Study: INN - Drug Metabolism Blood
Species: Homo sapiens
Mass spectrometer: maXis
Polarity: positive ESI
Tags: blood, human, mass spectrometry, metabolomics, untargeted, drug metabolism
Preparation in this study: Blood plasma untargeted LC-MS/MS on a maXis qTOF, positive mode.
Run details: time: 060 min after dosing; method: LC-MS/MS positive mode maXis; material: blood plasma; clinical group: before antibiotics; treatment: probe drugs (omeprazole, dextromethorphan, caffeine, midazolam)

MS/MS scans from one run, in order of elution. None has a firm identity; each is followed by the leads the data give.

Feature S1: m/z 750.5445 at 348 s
Abundant [above 30% of base peak]: m/z 184.073, 361.275, 385.271, 390.277, 609.522 [C41H69O3+], 750.539 [C43H77NO7P+ precursor]
Less abundant [10-30%]: m/z 147.075, 177.117, 332.092, 362.277, 364.260, 386.280, 387.299, 464.317 [C23H47NO6P+], 589.394, 607.514, 608.514 [C37H71NO3P+], 610.529 [C37H73NO3P+], 713.303, 736.186, 747.504, 748.507
-> Tentative composition C43H77NO7P+. Likely class: Glycerophospholipids.

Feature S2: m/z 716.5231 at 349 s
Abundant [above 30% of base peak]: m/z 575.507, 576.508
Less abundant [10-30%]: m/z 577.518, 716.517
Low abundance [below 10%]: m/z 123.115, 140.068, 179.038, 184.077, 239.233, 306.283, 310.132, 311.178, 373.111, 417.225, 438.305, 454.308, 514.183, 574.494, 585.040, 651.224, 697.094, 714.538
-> The ion is C39H75NO8P+.

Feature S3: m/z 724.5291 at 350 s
Abundant [above 30% of base peak]: m/z 361.274 [C23H37O3+], 364.261, 724.528 [C41H75NO7P+ precursor]
Less abundant [10-30%]: m/z 362.277, 583.508 [C39H67O3+]
Low abundance [below 10%]: m/z 79.054, 105.066, 133.103, 135.117 [C10H15+], 184.079, 203.179, 204.183, 266.286, 279.268 [C19H35O+], 363.280, 365.262, 388.256, 484.278 [C25H43NO6P+], 583.455, 584.515 [C35H71NO3P+], 585.507, 706.527
-> Tentatively the lipid PE O-36:5 (C41H74NO7P, [M+H]+).

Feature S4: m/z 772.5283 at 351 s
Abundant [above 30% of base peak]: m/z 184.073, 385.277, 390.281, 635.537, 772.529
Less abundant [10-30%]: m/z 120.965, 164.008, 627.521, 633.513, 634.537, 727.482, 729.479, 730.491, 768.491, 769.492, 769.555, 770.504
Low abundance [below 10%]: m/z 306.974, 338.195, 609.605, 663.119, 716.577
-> The ion is C43H76NNaO7P+. Another ion of the same compound would help confirm this.

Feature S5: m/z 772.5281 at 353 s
Abundant [above 30% of base peak]: m/z 385.280 [C20H43NaO3P+], 390.273, 729.485 [C41H71NaO7P+ (C2H5N lost)], 768.491, 769.489, 772.528 [C43H76NNaO7P+ precursor]
Less abundant [10-30%]: m/z 120.964, 121.101 [C9H13+], 131.086 [C10H11+], 148.119, 164.007 [C2H8NNaO4P+], 266.284 [C18H36N+], 386.272, 391.273, 477.432 [C31H57O3+], 610.529, 627.542, 631.492, 633.524, 635.534 [C41H72NaO3+], 730.487, 770.496
-> Likely the lipid PE O-38:6 (C43H76NO7P, [M+Na]+). Another ion of the same compound would help confirm this.

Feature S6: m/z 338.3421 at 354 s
Abundant [above 30% of base peak]: m/z 338.342 [C22H44NO+ precursor]
Less abundant [10-30%]: m/z 303.305 [C22H39+ (H2O + NH3 lost)], 321.317 [C22H41O+ (NH3 lost)]
Low abundance [below 10%]: m/z 83.085 [C6H11+], 95.083 [C7H11+], 97.103, 109.101 [C8H13+], 111.117 [C8H15+], 121.099, 125.097 [C8H13O+], 125.134, 128.106 [C7H14NO+], 135.116 [C10H15+], 136.120, 156.138 [C9H18NO+], 184.169 [C11H22NO+], 198.187, 226.218, 233.229, 282.277 [C18H36NO+ (C4H8 lost)], 304.313, 322.318
-> Tentatively the lipid FA 22:1 amide (C22H43NO, [M+H]+).

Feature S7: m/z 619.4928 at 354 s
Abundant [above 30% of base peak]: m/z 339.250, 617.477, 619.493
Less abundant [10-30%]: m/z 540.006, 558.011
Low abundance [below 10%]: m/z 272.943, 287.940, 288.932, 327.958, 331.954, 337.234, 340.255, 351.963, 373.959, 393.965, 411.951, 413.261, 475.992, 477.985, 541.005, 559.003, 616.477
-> Tentative composition C36H68NaO6+. Another ion of the same compound would help confirm this.

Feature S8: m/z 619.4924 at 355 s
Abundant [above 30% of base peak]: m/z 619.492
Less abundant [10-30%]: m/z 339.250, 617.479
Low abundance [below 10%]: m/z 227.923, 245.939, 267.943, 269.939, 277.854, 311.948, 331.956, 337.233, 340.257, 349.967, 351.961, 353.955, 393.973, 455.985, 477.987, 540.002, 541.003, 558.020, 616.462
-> Tentative composition C36H68NaO6+. Another ion of the same compound would help confirm this.

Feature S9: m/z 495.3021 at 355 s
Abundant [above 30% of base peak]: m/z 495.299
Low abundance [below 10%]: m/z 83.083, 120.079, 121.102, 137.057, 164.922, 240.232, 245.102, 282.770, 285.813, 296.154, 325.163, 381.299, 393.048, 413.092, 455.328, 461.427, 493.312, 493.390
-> The ion is C29H45NaO3P+. Another ion of the same compound would help confirm this.

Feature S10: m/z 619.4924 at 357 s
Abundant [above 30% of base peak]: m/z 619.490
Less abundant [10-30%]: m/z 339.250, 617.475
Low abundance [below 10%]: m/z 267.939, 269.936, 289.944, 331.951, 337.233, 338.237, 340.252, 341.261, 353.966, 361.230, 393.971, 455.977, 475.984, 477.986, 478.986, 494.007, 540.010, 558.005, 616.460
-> Tentative composition C36H68NaO6+. Another ion of the same compound would help confirm this.

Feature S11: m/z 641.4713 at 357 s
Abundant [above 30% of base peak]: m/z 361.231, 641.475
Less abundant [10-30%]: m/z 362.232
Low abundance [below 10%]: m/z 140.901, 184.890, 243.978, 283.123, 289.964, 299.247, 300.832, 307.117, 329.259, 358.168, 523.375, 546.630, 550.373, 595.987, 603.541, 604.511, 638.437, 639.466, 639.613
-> Tentative composition C40H65O6+. This scan alone may not settle the call.

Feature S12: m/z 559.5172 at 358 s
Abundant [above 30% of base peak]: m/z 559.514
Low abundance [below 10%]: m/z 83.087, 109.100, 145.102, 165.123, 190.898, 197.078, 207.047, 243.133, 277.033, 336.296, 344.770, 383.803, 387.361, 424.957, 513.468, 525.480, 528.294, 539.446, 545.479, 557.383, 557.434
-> Tentative composition C34H68N2NaO2+. Another ion of the same compound would help confirm this.

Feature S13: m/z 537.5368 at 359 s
Abundant [above 30% of base peak]: m/z 281.293 [C18H37N2+], 282.277 [C18H36NO+], 537.538 [C34H69N2O2+ precursor]
Less abundant [10-30%]: m/z 283.276 [C17H35N2O+], 299.308
Low abundance [below 10%]: m/z 119.954, 209.157, 223.216, 243.941, 246.157, 275.275, 280.898, 282.234, 299.248, 300.312, 312.137, 330.281, 337.809, 469.417, 497.273, 517.453, 535.480
-> Tentatively N-[2-(hexadecanoylamino)ethyl]hexadecanamide, CCCCCCCCCCCCCCCC(=O)NCCNC(=O)CCCCCCCCCCCCCCC or a related isomer (C34H68N2O2, [M+H]+). This scan alone may not settle the call.
Chance of each structure for C34H68N2O2 [M+H]+: N-[2-(hexadecanoylamino)ethyl]hexadecanamide, CCCCCCCCCCCCCCCC(=O)NCCNC(=O)CCCCCCCCCCCCCCC (0.63); not listed (0.37)

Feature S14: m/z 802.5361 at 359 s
Abundant [above 30% of base peak]: m/z 184.072
Less abundant [10-30%]: m/z 802.537 [C44H78NNaO8P+ precursor]
Low abundance [below 10%]: m/z 145.993, 184.047, 185.077, 186.084, 256.821, 268.053, 350.996, 447.306, 489.237, 555.579, 619.468, 620.468, 621.489, 640.630, 687.350, 741.692, 743.462 [C41H69NaO8P+ (C3H9N lost)], 744.467, 763.404, 798.533
-> The ion is C44H78NNaO8P+. This scan alone may not settle the call.

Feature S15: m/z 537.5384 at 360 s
Abundant [above 30% of base peak]: m/z 282.278 [C18H36NO+], 537.535 [C34H69N2O2+ precursor]
Less abundant [10-30%]: m/z 281.296 [C18H37N2+], 283.280, 299.303 [C18H39N2O+]
Low abundance [below 10%]: m/z 80.946, 87.058, 152.929, 184.892, 198.865, 204.859, 257.266, 300.307, 318.796, 327.339, 359.161, 387.807, 392.207, 489.807, 497.276, 499.380, 512.986
-> Tentatively N-[2-(hexadecanoylamino)ethyl]hexadecanamide, CCCCCCCCCCCCCCCC(=O)NCCNC(=O)CCCCCCCCCCCCCCC or a related isomer (C34H68N2O2, [M+H]+). Likely class: Fatty Acyls. This scan alone may not settle the call.
Chance of each structure for C34H68N2O2 [M+H]+: N-[2-(hexadecanoylamino)ethyl]hexadecanamide, CCCCCCCCCCCCCCCC(=O)NCCNC(=O)CCCCCCCCCCCCCCC (0.63); not listed (0.37)

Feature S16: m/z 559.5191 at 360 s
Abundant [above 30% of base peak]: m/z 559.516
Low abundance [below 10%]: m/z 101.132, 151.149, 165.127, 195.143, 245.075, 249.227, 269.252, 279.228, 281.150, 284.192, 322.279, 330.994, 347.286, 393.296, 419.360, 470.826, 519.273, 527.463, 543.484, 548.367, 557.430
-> Tentative composition C34H68N2NaO2+. Another ion of the same compound would help confirm this.

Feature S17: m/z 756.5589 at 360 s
Abundant [above 30% of base peak]: m/z 184.073 [C5H15NO4P+], 756.559 [C42H79NO8P+ precursor]
Less abundant [10-30%]: m/z 613.518 [C40H69O4+]
Low abundance [below 10%]: m/z 203.178 [C15H23+], 284.815, 304.998, 343.229, 362.277 [C19H41NO3P+], 380.803, 428.882, 436.296 [C25H43NO3P+], 473.126, 486.312 [C22H49NO8P+], 495.808, 498.840, 532.684, 559.542 [C38H71O2+], 591.259, 617.507, 641.463 [C40H66O4P+], 753.518, 754.354
-> Tentatively the lipid PC 34:3 (C42H78NO8P, [M+H]+).

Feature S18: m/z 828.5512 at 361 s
Abundant [above 30% of base peak]: m/z 828.550 [C46H80NNaO8P+ precursor]
Less abundant [10-30%]: m/z 164.110, 184.075 [C12H10NO+], 318.302 [C18H40NO3+], 623.497, 645.477, 768.487 [C43H72NNaO7P+ (C3H8O lost)], 769.484, 770.477 [C42H70NNaO8P+ (C4H10 lost)]
Low abundance [below 10%]: m/z 86.094 [C5H12N+], 197.082 [C10H13O4+], 312.827, 325.118, 366.372 [C24H48NO+], 401.150, 452.709, 462.129 [C20H26NNaO8P+], 487.989, 616.361, 674.153, 674.340, 779.779
-> Tentatively the lipid PC 38:6 (C46H80NO8P, [M+Na]+).

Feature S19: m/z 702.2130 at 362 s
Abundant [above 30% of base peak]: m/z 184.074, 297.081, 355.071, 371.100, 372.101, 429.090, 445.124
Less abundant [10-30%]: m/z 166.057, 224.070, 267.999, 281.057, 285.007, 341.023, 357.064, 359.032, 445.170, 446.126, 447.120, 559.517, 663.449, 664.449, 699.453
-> Reads as siloxane background ion. This scan alone may not settle the call.

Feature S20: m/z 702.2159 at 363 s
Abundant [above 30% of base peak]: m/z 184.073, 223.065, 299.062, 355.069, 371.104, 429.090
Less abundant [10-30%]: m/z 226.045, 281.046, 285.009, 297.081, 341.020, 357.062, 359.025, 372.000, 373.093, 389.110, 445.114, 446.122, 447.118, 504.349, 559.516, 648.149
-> Reads as siloxane background ion. This scan alone may not settle the call.

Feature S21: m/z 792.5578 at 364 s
Abundant [above 30% of base peak]: m/z 651.536 [C43H71O4+]
Less abundant [10-30%]: m/z 124.935, 184.068, 216.062 [C5H15NO6P+], 341.295, 556.063, 620.519, 652.554, 653.552, 724.208, 789.533, 790.537, 792.567
Low abundance [below 10%]: m/z 193.022, 217.080, 221.032, 267.274, 348.816, 527.388, 536.579 [C36H74NO+], 607.402, 651.590
-> Tentative composition C45H79NO8P+.

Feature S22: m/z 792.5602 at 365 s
Abundant [above 30% of base peak]: m/z 651.535 [C43H71O4+], 652.535 [C39H75NO4P+]
Less abundant [10-30%]: m/z 184.070, 339.174, 625.516, 651.456, 792.557 [C45H79NO8P+ precursor]
Low abundance [below 10%]: m/z 104.107 [C5H14NO+], 119.085 [C9H11+], 194.013, 250.246, 267.132 [C11H24O5P+], 356.068, 436.750, 457.188, 519.276, 610.800, 626.944, 677.423, 747.475, 789.629, 790.348
-> Tentative composition C45H79NO8P+.
